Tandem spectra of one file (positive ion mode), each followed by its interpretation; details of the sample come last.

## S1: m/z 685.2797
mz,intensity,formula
70.9745,1,
95.0493,1,
103.0390,1,
149.0234,2,C8H5O3+
173.1320,1,
185.1142,12,C8H18NaO3+
193.0499,2,C10H9O4+
235.0965,2,C13H15O4+
257.0778,7,C13H14NaO4+
285.1682,2,C15H25O5+
286.8758,1,
451.1959,2,C23H31O9+
519.2668,1,
523.1553,35,C26H28NaO10+
641.3687,2,
653.2521,4,
685.2794,100,precursor
Interpretation: Ion formula probably C34H46NaO13+. (p = 0.64). tR 1126 s.

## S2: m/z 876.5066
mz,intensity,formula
85.0644,13,C5H9O+
111.0803,14,C7H11O+
133.1005,10,C10H13+
139.0752,15,C8H11O2+
145.1013,11,C11H13+
149.0955,16,C10H13O+
159.1169,10,C12H15+
161.0960,24,C11H13O+
165.0909,11,C10H13O2+
167.1066,13,C10H15O2+
169.1216,18,C10H17O2+
177.0909,29,C11H13O2+
179.1061,17,C11H15O2+
183.1017,13,C10H15O3+
191.1062,14,C12H15O2+
193.0862,9,C11H13O3+
195.1018,47,C11H15O3+
199.1121,7,
203.1417,11,C14H19O+
209.1166,17,C12H17O3+
213.1116,100,C11H17O4+
249.1485,12,C15H21O3+
257.1537,25,C17H21O2+
259.1684,11,C17H23O2+
275.1273,10,C16H19O4+
275.1640,20,C17H23O3+
289.1436,9,
293.1380,14,C16H21O5+
311.1465,8,
335.1478,24,C18H23O6+
337.3715,7,
339.2314,10,C23H31O2+
463.2823,9,C30H39O4+
511.1258,10,
515.2626,16,C29H39O8+
594.2830,8,
Interpretation: Likely pectenotoxin 2, CC1=CC(C)CC2(C)CCC(O2)C23CCC(C)(CC(O2)C2OC(C)(CC2=O)C(O)C2CCC4(CCCC(O4)C(C)C(=O)OC4CC(C5(O)OCCC(C)C5O)OC4C=C1)O2)O3 or a close isomer (C47H70O14, [M+NH4]+). Likely class: Macrolides and analogues. (p = 0.80). tR 1166 s.
Possible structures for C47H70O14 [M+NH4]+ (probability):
  pectenotoxin 2, CC1=CC(C)CC2(C)CCC(O2)C23CCC(C)(CC(O2)C2OC(C)(CC2=O)C(O)C2CCC4(CCCC(O4)C(C)C(=O)OC4CC(C5(O)OCCC(C)C5O)OC4C=C1)O2)O3 (0.23)
  CC1=CC(C)CC2(C)CCC(O2)C23CCC(C)(CC(O2)C2OC(C)(CC2=O)C2OC4(CCCC(O4)C(C)C(=O)OC4CC(C5(O)OCCC(C)C5O)OC4C=C1)CCC2O)O3 (0.10)
  something else (0.67)

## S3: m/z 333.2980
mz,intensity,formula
57.0696,53,C4H9+
69.0695,4,
71.0852,95,C5H11+
83.0849,3,
85.1008,93,C6H13+
89.0593,100,
95.0849,5,C7H11+
99.1164,7,C7H15+
107.0697,11,C4H11O3+
107.0849,3,
109.1007,5,C8H13+
121.1004,5,C9H13+
122.9781,7,
123.0797,5,C8H11O+
123.1163,3,
130.0853,4,
133.0856,27,
133.1004,5,C10H13+
135.1162,4,
147.1160,4,C11H15+
149.0952,4,
149.1319,4,C11H17+
151.0961,67,C6H15O4+
159.1166,6,
163.1101,3,
163.1475,4,
173.1311,4,
177.1260,4,
185.1312,3,
203.0200,4,
237.0396,4,
255.2091,5,
272.2080,4,
273.2191,13,
283.2401,3,
315.2289,9,
Interpretation: [M+H]+ of C19H40O4; a weak lead is 2-[2-(2-tridecoxyethoxy)ethoxy]ethanol, CCCCCCCCCCCCCOCCOCCOCCO or something close to it. Likely class: Organooxygen compounds. (p = 0.62). tR 1170 s.
Possible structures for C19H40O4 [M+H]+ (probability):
  2-[2-(2-tridecoxyethoxy)ethoxy]ethanol, CCCCCCCCCCCCCOCCOCCOCCO (0.62)
  2-[2-[2-(11-methyldodecoxy)ethoxy]ethoxy]ethanol, CC(C)CCCCCCCCCCOCCOCCOCCO (0.04)
  something else (0.34)

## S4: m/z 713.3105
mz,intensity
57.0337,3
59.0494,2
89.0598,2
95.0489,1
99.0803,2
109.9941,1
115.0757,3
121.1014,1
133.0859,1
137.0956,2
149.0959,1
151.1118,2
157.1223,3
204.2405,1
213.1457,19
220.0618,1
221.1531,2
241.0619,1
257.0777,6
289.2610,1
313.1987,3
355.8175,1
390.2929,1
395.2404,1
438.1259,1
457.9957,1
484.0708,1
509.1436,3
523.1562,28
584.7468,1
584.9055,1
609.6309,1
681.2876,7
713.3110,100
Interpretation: Small ions: 157.1223 C9H17O2+, 151.1118 C10H15O+, 137.0956 C9H13O+, 99.0803 C6H11O+, 89.0598 C4H9O2+, 59.0494 C3H7O+, 57.0337 C3H5O+. Ranked ion formulas (unconfirmed): C36H50NaO13+ (84% of fragment height). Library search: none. tR 1177 s.

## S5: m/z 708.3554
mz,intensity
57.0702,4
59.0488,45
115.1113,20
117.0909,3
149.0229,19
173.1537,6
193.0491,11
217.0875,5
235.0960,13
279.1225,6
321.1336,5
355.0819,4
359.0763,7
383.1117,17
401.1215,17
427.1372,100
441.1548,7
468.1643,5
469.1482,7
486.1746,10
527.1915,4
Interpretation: Small ions: 173.1537 C10H21O2+, 115.1113 C7H15O+, 59.0488 C3H7O+. No confident formula. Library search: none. tR 1178 s.

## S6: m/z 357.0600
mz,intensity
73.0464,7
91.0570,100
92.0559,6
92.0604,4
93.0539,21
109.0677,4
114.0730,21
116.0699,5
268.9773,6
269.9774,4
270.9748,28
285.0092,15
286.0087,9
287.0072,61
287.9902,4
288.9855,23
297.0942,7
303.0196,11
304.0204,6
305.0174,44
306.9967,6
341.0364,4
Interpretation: Small ions: 116.0699 C5H10NO2+, 93.0539 C3H9O3+. No confident formula. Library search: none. tR 1255 s.

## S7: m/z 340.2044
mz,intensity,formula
182.0959,22,C13H12N+
222.1271,100,C16H16N+
227.1754,3,
322.2480,29,
340.2042,92,precursor
Interpretation: Ion formula probably C25H26N+. (p = 0.77). tR 1262 s.

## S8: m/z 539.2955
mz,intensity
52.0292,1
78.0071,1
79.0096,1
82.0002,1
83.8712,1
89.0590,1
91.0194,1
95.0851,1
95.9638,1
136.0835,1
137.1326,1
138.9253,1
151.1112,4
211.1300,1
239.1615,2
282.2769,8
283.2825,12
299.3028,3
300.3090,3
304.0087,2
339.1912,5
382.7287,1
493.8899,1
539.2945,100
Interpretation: Ion formula probably C30H44NaO7+. tR 1294 s.

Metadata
Source given for the study: environmental samples
MS platform: LTQ Orbitrap Elite
Material: bulk seawater dissolved organic matter
Extract: solid phase extraction, PPL 200 mg
Project: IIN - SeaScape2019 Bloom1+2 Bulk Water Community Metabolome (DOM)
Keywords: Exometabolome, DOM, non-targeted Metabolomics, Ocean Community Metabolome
